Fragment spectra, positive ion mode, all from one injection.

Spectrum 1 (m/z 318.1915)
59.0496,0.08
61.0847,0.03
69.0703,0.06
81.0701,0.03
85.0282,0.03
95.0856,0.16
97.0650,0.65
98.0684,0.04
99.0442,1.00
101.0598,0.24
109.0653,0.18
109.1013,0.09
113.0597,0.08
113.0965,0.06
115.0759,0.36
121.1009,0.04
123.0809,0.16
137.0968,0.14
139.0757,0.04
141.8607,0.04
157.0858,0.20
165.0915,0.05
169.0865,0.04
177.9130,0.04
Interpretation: C15H28NO6+; most likely C15H24O6 as [M+NH4]+. No structure assigned. Eluted at 3.7 min.
Chance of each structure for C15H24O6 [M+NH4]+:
- 11% CC=COC1C(C2COC(C)(C)O2)OC2OC(C)(C)OC21
- 89% none of these
Peaks:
- 59.0496 C3H7O+
- 69.0703 C5H9+
- 95.0856 C7H11+
- 97.0650 C6H9O+
- 99.0442 C5H7O2+
- 101.0598 C5H9O2+
- 109.0653 C7H9O+
- 109.1013 C8H13+
- 113.0597 C6H9O2+
- 113.0965 C7H13O+
- 115.0759 C6H11O2+
- 121.1009 C9H13+
- 137.0968 C9H13O+
- 139.0757 C8H11O2+
- 157.0858 C8H13O3+
- 165.0915 C10H13O2+

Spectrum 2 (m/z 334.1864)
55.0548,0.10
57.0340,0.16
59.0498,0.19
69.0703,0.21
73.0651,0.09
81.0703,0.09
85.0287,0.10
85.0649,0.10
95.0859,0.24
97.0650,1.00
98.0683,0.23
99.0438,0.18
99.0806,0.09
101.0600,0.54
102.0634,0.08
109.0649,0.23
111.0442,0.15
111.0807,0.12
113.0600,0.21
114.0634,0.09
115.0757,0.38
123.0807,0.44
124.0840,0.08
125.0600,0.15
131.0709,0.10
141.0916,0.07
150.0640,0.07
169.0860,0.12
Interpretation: C15H28NO7+; most likely C15H24O7 as [M+NH4]+. No structure assigned. Eluted at 3.7 min.
Peaks:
- 55.0548 C4H7+
- 57.0340 C3H5O+
- 59.0498 C3H7O+
- 69.0703 C5H9+
- 73.0651 C4H9O+
- 81.0703 C6H9+
- 85.0287 C4H5O2+
- 85.0649 C5H9O+
- 95.0859 C7H11+
- 97.0650 C6H9O+
- 99.0438 C5H7O2+
- 99.0806 C6H11O+
- 101.0600 C5H9O2+
- 109.0649 C7H9O+
- 111.0442 C6H7O2+
- 111.0807 C7H11O+
- 113.0600 C6H9O2+
- 115.0757 C6H11O2+
- 125.0600 C7H9O2+
- 131.0709 C6H11O3+
- 141.0916 C8H13O2+
- 169.0860 C9H13O3+

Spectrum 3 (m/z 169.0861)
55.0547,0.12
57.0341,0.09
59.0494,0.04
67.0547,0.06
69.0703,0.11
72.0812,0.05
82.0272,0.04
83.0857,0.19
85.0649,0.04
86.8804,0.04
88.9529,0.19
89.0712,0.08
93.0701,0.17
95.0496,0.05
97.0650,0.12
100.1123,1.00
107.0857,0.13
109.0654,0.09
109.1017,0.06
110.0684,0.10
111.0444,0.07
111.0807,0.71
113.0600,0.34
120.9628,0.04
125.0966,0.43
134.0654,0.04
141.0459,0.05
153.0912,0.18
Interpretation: The ion is C9H13O3+. Eluted at 3.9 min.
Peaks:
- 55.0547 C4H7+
- 57.0341 C3H5O+
- 67.0547 C5H7+
- 69.0703 C5H9+
- 83.0857 C6H11+ (C3H2O3 lost)
- 93.0701 C7H9+ (C2H4O3 lost)
- 95.0496 C6H7O+ (C3H6O2 lost)
- 97.0650 C6H9O+ (C3H4O2 lost)
- 107.0857 C8H11+ (CH2O3 lost)
- 109.0654 C7H9O+ (C2H4O2 lost)
- 111.0444 C6H7O2+ (C3H6O lost)
- 111.0807 C7H11O+ (C2H2O2 lost)
- 113.0600 C6H9O2+ (C3H4O lost)
- 125.0966 C8H13O+ (CO2 lost)

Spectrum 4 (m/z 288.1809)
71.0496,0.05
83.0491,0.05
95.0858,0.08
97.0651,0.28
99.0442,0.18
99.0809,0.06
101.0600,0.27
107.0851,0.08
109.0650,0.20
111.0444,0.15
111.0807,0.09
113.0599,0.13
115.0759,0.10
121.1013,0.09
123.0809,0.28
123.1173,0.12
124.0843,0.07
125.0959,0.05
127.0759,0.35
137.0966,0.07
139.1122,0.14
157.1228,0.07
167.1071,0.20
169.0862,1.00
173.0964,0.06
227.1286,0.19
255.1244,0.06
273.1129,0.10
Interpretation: C14H26NO5+; most likely C14H22O5 as [M+NH4]+. No structure assigned. Eluted at 3.9 min.
Peaks:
- 71.0496 C4H7O+
- 83.0491 C5H7O+
- 95.0858 C7H11+
- 97.0651 C6H9O+
- 99.0442 C5H7O2+
- 99.0809 C6H11O+
- 101.0600 C5H9O2+
- 107.0851 C8H11+
- 109.0650 C7H9O+
- 111.0444 C6H7O2+
- 111.0807 C7H11O+
- 113.0599 C6H9O2+
- 115.0759 C6H11O2+
- 121.1013 C9H13+
- 123.1173 C9H15+
- 125.0959 C8H13O+
- 127.0759 C7H11O2+
- 137.0966 C9H13O+
- 139.1122 C9H15O+
- 157.1228 C9H17O2+
- 167.1071 C10H15O2+
- 169.0862 C9H13O3+
- 173.0964 C12H13O+
- 227.1286 C12H19O4+ (C2H7NO lost)

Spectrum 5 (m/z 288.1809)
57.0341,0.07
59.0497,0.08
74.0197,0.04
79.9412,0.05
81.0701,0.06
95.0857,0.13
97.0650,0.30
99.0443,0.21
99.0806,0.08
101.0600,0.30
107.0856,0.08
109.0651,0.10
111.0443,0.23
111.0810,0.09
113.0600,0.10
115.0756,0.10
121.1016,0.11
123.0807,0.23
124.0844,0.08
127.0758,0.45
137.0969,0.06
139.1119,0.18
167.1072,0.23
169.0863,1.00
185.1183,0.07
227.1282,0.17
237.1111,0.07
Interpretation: C14H26NO5+; most likely C14H22O5 as [M+NH4]+. No structure assigned. Eluted at 3.9 min.
Peaks:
- 57.0341 C3H5O+
- 59.0497 C3H7O+
- 81.0701 C6H9+
- 95.0857 C7H11+
- 97.0650 C6H9O+
- 99.0443 C5H7O2+
- 99.0806 C6H11O+
- 101.0600 C5H9O2+
- 107.0856 C8H11+
- 109.0651 C7H9O+
- 111.0443 C6H7O2+
- 111.0810 C7H11O+
- 113.0600 C6H9O2+
- 115.0756 C6H11O2+
- 121.1016 C9H13+
- 127.0758 C7H11O2+
- 137.0969 C9H13O+
- 139.1119 C9H15O+
- 167.1072 C10H15O2+
- 169.0863 C9H13O3+
- 185.1183 C10H17O3+
- 227.1282 C12H19O4+ (C2H7NO lost)

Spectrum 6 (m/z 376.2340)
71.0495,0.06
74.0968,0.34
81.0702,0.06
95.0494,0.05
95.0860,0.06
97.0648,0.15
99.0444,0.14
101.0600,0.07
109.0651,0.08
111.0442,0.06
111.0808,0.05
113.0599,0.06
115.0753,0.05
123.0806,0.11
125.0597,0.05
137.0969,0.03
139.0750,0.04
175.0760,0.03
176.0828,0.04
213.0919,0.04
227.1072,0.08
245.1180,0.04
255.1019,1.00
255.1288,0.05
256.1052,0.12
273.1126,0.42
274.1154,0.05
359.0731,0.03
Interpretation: The ion is C18H34NO7+. A better scan would help confirm this. Much of the strong signal is not assigned to this ion. Eluted at 3.9 min.

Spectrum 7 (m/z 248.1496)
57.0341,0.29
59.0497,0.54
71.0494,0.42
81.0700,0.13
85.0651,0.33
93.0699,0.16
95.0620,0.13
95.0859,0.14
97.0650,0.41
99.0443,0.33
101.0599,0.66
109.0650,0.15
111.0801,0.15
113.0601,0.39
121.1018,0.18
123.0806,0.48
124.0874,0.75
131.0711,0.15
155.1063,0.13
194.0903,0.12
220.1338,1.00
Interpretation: C11H22NO5+; most likely C11H18O5 as [M+NH4]+. No structure assigned. A better scan would help confirm this. Eluted at 3.9 min.
Peaks:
- 57.0341 C3H5O+
- 59.0497 C3H7O+
- 71.0494 C4H7O+
- 81.0700 C6H9+
- 85.0651 C5H9O+
- 93.0699 C7H9+
- 95.0859 C7H11+
- 97.0650 C6H9O+
- 99.0443 C5H7O2+
- 101.0599 C5H9O2+
- 109.0650 C7H9O+
- 111.0801 C7H11O+
- 113.0601 C6H9O2+
- 121.1018 C9H13+
- 131.0711 C6H11O3+
- 155.1063 C9H15O2+ (C2H7NO3 lost)

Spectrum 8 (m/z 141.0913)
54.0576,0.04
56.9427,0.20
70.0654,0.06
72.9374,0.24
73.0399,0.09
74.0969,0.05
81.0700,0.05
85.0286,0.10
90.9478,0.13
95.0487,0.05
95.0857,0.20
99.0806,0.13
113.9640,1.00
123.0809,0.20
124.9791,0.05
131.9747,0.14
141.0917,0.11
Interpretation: C8H13O2+; most likely C8H12O2 as [M+H]+. No structure assigned. Much of the strong signal is not assigned to this ion. Eluted at 4.0 min.

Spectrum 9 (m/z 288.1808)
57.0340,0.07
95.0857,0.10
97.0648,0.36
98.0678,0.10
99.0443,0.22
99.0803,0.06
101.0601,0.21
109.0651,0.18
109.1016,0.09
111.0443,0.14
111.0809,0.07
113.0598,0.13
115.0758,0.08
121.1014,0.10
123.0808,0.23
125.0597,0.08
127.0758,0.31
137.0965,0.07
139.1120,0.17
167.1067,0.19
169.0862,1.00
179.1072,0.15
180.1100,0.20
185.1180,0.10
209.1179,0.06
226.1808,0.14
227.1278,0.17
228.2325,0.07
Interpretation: C14H26NO5+; most likely C14H22O5 as [M+NH4]+. No structure assigned. Eluted at 4.0 min.
Peaks:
- 57.0340 C3H5O+
- 95.0857 C7H11+
- 97.0648 C6H9O+
- 99.0443 C5H7O2+
- 99.0803 C6H11O+
- 101.0601 C5H9O2+
- 109.0651 C7H9O+
- 109.1016 C8H13+
- 111.0443 C6H7O2+
- 111.0809 C7H11O+
- 113.0598 C6H9O2+
- 115.0758 C6H11O2+
- 121.1014 C9H13+
- 125.0597 C7H9O2+
- 127.0758 C7H11O2+
- 137.0965 C9H13O+
- 139.1120 C9H15O+
- 167.1067 C10H15O2+
- 169.0862 C9H13O3+
- 179.1072 C11H15O2+
- 185.1180 C10H17O3+
- 209.1179 C12H17O3+ (C2H9NO2 lost)
- 226.1808 C13H24NO2+ (CH2O3 lost)
- 227.1278 C12H19O4+ (C2H7NO lost)

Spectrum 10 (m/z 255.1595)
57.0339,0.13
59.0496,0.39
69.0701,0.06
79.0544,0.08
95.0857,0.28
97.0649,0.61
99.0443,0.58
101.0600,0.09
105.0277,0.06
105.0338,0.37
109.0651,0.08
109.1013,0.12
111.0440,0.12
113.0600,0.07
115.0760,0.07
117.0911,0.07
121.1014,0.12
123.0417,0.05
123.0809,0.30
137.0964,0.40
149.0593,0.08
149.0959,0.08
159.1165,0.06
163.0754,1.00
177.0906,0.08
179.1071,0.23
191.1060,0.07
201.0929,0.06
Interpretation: C14H23O4+; most likely C14H22O4 as [M+H]+. No structure assigned. Eluted at 4.1 min.
Peaks:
- 57.0339 C3H5O+
- 59.0496 C3H7O+
- 69.0701 C5H9+
- 79.0544 C6H7+
- 95.0857 C7H11+
- 97.0649 C6H9O+
- 99.0443 C5H7O2+
- 101.0600 C5H9O2+
- 105.0338 C7H5O+
- 109.0651 C7H9O+
- 109.1013 C8H13+
- 111.0440 C6H7O2+
- 113.0600 C6H9O2+
- 115.0760 C6H11O2+
- 117.0911 C6H13O2+
- 121.1014 C9H13+
- 137.0964 C9H13O+
- 149.0959 C10H13O+
- 159.1165 C12H15+ (C2H8O4 lost)
- 177.0906 C11H13O2+ (C3H10O2 lost)
- 179.1071 C11H15O2+ (C3H8O2 lost)

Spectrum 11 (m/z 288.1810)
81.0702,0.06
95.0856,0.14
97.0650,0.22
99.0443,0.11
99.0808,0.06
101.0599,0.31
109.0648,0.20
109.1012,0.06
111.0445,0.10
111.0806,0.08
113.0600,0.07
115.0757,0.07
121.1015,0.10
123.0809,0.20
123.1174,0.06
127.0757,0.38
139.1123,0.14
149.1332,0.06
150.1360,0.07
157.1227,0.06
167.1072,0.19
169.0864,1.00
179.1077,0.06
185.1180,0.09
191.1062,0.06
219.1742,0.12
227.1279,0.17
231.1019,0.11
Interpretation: C14H26NO5+; most likely C14H22O5 as [M+NH4]+. No structure assigned. Eluted at 4.1 min.
Peaks:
- 81.0702 C6H9+
- 95.0856 C7H11+
- 97.0650 C6H9O+
- 99.0443 C5H7O2+
- 99.0808 C6H11O+
- 101.0599 C5H9O2+
- 109.0648 C7H9O+
- 109.1012 C8H13+
- 111.0445 C6H7O2+
- 111.0806 C7H11O+
- 113.0600 C6H9O2+
- 115.0757 C6H11O2+
- 121.1015 C9H13+
- 123.1174 C9H15+
- 127.0757 C7H11O2+
- 139.1123 C9H15O+
- 149.1332 C11H17+
- 157.1227 C9H17O2+
- 167.1072 C10H15O2+
- 169.0864 C9H13O3+
- 179.1077 C11H15O2+
- 185.1180 C10H17O3+
- 191.1062 C12H15O2+ (C2H11NO3 lost)
- 227.1279 C12H19O4+ (C2H7NO lost)

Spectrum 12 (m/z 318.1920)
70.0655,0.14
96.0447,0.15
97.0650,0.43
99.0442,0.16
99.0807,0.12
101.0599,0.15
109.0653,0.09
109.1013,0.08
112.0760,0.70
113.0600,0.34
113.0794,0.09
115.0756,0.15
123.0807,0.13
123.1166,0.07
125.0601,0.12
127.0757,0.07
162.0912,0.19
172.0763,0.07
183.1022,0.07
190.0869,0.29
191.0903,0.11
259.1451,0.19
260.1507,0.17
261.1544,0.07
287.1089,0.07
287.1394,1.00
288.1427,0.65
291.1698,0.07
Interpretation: Ion formula probably C15H28NO6+. A better scan would help confirm this. Eluted at 4.1 min.
Peaks:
- 97.0650 C6H9O+
- 99.0442 C5H7O2+
- 99.0807 C6H11O+
- 101.0599 C5H9O2+
- 109.0653 C7H9O+
- 109.1013 C8H13+
- 113.0600 C6H9O2+
- 115.0756 C6H11O2+
- 123.1166 C9H15+
- 125.0601 C7H9O2+
- 127.0757 C7H11O2+
- 162.0912 C10H12NO+
- 172.0763 C11H10NO+
- 183.1022 C10H15O3+
- 260.1507 C12H22NO5+ (C3H6O lost)

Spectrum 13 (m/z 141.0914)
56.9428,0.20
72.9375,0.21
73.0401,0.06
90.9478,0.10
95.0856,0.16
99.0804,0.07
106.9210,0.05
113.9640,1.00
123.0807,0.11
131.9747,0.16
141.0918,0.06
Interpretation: C8H13O2+; most likely C8H12O2 as [M+H]+. No structure assigned. Much of the strong signal is not assigned to this ion. Eluted at 4.1 min.

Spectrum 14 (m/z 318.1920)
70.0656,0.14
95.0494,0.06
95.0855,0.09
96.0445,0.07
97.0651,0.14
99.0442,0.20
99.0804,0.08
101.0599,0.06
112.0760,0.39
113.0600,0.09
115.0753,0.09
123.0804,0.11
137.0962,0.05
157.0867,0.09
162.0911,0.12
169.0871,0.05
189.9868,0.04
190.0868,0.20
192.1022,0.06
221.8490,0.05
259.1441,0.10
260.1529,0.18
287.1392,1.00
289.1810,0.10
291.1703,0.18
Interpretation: Ion formula probably C15H28NO6+. A better scan would help confirm this. Eluted at 4.1 min.

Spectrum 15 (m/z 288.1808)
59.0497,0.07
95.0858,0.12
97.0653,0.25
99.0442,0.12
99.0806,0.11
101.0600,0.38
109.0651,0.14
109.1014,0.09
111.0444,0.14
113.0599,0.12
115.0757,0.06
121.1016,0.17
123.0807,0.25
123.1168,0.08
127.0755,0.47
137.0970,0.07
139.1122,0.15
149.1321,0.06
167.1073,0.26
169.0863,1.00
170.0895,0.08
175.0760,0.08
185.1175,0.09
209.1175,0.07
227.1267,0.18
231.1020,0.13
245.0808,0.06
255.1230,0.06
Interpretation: C14H26NO5+; most likely C14H22O5 as [M+NH4]+. No structure assigned. Eluted at 4.1 min.
Peaks:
- 59.0497 C3H7O+
- 95.0858 C7H11+
- 97.0653 C6H9O+
- 99.0442 C5H7O2+
- 99.0806 C6H11O+
- 101.0600 C5H9O2+
- 109.0651 C7H9O+
- 109.1014 C8H13+
- 111.0444 C6H7O2+
- 113.0599 C6H9O2+
- 115.0757 C6H11O2+
- 121.1016 C9H13+
- 123.1168 C9H15+
- 127.0755 C7H11O2+
- 137.0970 C9H13O+
- 139.1122 C9H15O+
- 149.1321 C11H17+
- 167.1073 C10H15O2+
- 169.0863 C9H13O3+
- 175.0760 C11H11O2+
- 185.1175 C10H17O3+
- 209.1175 C12H17O3+ (C2H9NO2 lost)

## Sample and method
Species: Homo sapiens
MS platform: Q Exactive
Sample: method: C18 LC-MS/MS positive mode DDA, Q Exactive; treatment: peroxymonosulfate bleaching; material: tooth crown (enamel and dentin)
Study: phase 3 300 human teeth samples
Tags: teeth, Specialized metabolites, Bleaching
